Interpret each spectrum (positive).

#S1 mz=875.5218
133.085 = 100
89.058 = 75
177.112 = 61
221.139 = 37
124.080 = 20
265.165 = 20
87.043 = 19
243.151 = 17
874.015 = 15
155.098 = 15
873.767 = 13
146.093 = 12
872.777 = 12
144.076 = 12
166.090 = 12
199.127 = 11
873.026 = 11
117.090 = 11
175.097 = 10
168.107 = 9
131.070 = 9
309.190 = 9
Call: By mass alone: 144.076 C5H10N3O2+, 87.043 C4H7O2+. Retention 261 s.

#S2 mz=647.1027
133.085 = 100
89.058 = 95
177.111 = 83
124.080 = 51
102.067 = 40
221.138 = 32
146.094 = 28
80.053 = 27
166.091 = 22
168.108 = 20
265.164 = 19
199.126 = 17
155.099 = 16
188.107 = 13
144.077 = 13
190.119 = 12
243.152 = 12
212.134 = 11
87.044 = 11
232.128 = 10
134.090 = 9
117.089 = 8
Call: By mass alone: 87.044 C4H7O2+. Retention 270 s.

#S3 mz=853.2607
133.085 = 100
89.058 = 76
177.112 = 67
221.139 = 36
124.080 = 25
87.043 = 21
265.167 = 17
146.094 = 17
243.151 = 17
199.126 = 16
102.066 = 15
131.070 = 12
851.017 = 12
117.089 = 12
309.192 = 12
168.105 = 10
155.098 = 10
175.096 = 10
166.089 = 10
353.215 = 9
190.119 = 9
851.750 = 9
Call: By mass alone: 131.070 C6H11O3+, 87.043 C4H7O2+. Retention 260 s.

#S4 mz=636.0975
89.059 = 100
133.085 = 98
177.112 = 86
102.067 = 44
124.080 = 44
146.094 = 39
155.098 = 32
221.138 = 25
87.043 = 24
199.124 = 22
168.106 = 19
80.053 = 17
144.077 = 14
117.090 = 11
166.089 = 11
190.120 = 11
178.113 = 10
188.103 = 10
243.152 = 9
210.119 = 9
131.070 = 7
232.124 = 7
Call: By mass alone: 131.070 C6H11O3+, 89.059 C4H9O2+. Possible markers: 89.059 (polyethylene glycol unit). Retention 270 s.

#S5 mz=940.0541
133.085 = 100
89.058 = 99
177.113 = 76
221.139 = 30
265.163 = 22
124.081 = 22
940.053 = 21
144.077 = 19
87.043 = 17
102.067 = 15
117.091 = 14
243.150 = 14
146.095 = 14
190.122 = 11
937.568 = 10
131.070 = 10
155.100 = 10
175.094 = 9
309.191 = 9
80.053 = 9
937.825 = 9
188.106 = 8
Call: By mass alone: 117.091 C6H13O2+, 87.043 C4H7O2+. Retention 264 s.

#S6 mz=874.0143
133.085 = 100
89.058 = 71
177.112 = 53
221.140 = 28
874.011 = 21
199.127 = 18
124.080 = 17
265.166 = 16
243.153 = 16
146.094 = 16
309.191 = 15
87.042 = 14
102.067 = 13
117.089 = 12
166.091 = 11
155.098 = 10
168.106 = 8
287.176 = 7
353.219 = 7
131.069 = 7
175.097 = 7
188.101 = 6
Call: Not annotated. Retention 261 s.

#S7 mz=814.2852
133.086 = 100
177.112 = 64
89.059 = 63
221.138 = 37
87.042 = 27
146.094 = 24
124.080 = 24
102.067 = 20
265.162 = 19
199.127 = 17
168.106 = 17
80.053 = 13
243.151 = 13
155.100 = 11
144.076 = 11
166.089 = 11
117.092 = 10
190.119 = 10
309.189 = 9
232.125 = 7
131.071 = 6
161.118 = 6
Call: By mass alone: 161.118 C8H17O3+, 144.076 C5H10N3O2+, 117.092 C6H13O2+, 89.059 C4H9O2+. Possible markers: 89.059 (polyethylene glycol unit). Retention 267 s.

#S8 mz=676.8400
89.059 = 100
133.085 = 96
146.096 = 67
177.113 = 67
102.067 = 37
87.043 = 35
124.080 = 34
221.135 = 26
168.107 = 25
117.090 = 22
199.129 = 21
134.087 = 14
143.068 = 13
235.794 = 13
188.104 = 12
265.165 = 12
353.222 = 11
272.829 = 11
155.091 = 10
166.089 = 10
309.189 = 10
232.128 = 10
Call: By mass alone: 146.096 C10H12N+, 89.059 C4H9O2+, 87.043 C4H7O2+. Possible markers: 89.059 (polyethylene glycol unit). Retention 271 s.

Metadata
Organism or sample type: Homo sapiens
Acquired on: maXis impact HD
Sample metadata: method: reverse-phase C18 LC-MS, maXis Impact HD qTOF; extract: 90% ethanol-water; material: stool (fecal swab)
Data set: American Gut Phase 1 - Metabolomics
Keywords: human, stool, fecal, metabolome
